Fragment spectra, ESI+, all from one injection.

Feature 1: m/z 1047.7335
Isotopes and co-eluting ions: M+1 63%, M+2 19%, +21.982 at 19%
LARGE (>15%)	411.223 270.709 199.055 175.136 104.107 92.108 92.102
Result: Ion formula C52H109N2O14P2+; adduct and structure open. This scan alone may not settle the call. Some main peaks are unassigned, so the spectrum may be mixed. RT = 2.0 min Collision energy 30.

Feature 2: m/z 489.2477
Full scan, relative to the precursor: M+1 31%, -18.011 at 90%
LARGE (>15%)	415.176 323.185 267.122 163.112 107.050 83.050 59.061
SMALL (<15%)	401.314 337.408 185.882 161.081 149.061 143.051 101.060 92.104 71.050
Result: Likely formula C27H36O8 ([M+H]+, ion C27H37O8+). RT = 2.1 min Collision energy 30.

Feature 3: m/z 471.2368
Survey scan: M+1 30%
LARGE (>15%)	471.237 [C27H35O7+ precursor] 163.112 [C11H15O+] 149.059 [C9H9O2+] 107.049 [C7H7O+] 83.050 [C5H7O+] 59.061
SMALL (<15%)	450.828 344.129 315.665 192.042 [C10H8O4+•] 107.070 [C4H11O3+] 92.931 92.105
Result: Ion formula probably C27H35O7+. This ion alone may not settle the call. Estimated probability 0.62. RT = 2.1 min Collision energy 30.

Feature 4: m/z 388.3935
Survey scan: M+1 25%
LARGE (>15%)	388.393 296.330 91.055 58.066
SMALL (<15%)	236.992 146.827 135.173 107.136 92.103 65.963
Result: No confident formula. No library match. RT = 2.1 min Collision energy 30.

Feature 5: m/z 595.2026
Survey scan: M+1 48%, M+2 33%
LARGE (>15%)	59.061 [C2H7N2+]
SMALL (<15%)	138.064 115.038 92.103 68.971
Result: Ion formula probably C28H28N8NaO6+. Estimated probability 0.51. RT = 2.1 min Collision energy 30.

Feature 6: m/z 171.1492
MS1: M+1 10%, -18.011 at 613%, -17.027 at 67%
LARGE (>15%)	171.149 [C9H19N2O+ precursor] 89.072 [C3H9N2O+] 83.086 [C6H11+] 72.045 [C3H6NO+]
SMALL (<15%)	111.045 92.105 66.945
Result: Likely formula C9H18N2O ([M+H]+, ion C9H19N2O+). Estimated probability 0.88. RT = 2.2 min Collision energy 30.
Ranked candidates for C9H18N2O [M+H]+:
3-Cyclohexyl-1,1-dimethylurea, CN(C)C(=O)NC1CCCCC1 (0.14)
none of these (0.86)

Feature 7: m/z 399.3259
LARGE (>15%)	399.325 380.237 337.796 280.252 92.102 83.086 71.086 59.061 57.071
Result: No confident formula. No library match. The spectrum may be mixed. RT = 2.2 min Collision energy 30.

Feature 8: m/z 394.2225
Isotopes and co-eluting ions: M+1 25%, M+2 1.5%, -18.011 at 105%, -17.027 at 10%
LARGE (>15%)	209.117 [C12H17O3+] 135.080 [C9H11O+]
SMALL (<15%)	252.611 188.683 72.306 58.974
Result: [M+NH4]+ of C21H28O6, probably Bisphenol A bis(2,3-dihydroxypropyl) ether, CC(C)(c1ccc(OCC(O)CO)cc1)c1ccc(OCC(O)CO)cc1. Class: Benzene and substituted derivatives. Estimated probability 0.81. RT = 2.3 min Collision energy 30.
Ranked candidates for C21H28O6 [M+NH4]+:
Bisphenol A bis(2,3-dihydroxypropyl) ether, CC(C)(c1ccc(OCC(O)CO)cc1)c1ccc(OCC(O)CO)cc1 (0.81)
none of these (0.19)

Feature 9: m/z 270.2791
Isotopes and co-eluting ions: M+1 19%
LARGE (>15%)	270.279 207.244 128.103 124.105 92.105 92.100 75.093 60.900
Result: Ion formula probably C17H36NO+. This scan alone may not settle the call. Some main peaks are unassigned, so the spectrum may be mixed. RT = 2.3 min Collision energy 30.

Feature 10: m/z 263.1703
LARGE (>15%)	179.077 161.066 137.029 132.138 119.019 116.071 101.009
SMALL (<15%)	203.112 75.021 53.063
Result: No confident formula. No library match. The spectrum may be mixed. RT = 2.3 min Collision energy 30.

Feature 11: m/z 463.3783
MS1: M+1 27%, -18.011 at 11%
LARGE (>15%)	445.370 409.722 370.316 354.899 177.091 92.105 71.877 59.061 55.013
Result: Ion formula probably C29H51O4+. Some main peaks are unassigned, so the spectrum may be mixed. RT = 2.3 min Collision energy 30.

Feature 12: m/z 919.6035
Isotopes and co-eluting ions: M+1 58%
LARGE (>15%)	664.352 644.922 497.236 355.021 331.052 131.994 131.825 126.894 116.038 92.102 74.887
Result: Ion formula probably C54H83N2O10+. This ion alone may not settle the call. Some main peaks are unassigned, so the spectrum may be mixed. RT = 2.4 min Collision energy 30.

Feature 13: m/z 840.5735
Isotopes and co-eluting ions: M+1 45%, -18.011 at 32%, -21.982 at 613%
LARGE (>15%)	657.505 [C41H70O4P+] 184.073 [C5H15NO4P+]
SMALL (<15%)	619.133 379.199 217.137 192.140
Result: Probably PC 38:5;O2, C46H82NO10P, as [M+H]+. Estimated probability 0.82. RT = 2.4 min Collision energy 30.

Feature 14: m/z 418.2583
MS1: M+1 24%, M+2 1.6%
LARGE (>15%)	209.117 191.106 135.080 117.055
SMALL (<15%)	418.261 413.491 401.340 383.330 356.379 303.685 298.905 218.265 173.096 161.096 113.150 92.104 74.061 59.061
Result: Ion formula probably C24H36NO5+. This ion alone may not settle the call. RT = 2.4 min Collision energy 30.

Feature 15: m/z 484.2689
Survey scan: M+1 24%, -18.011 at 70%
LARGE (>15%)	209.117 [C12H17O3+] 135.080 [C9H11O+]
SMALL (<15%)	360.012 169.076 164.151 142.022 110.023 99.945 91.055 [C7H7+] 66.049 59.061
Result: Ion formula probably C28H38NO6+. This ion alone may not settle the call. Estimated probability 0.62. RT = 2.5 min Collision energy 30.

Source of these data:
Source: Homo sapiens
Instrument: Thermo Q Exactive Orbitrap
Study design: Human CD34+ derived erythroid cells were CRISPR edited to delete GLUT1 (SLC2A1) or given a non-targeting guide, then differentiated into reticulocytes. Metabolomics and lipidomics were run to find metabolic changes from GLUT1 absence.
Run details: method: lipidomics, positive mode; extract: MeOH:MeCN:H2O (5:3:2); material: cultured CD34+-derived reticulocytes
Project: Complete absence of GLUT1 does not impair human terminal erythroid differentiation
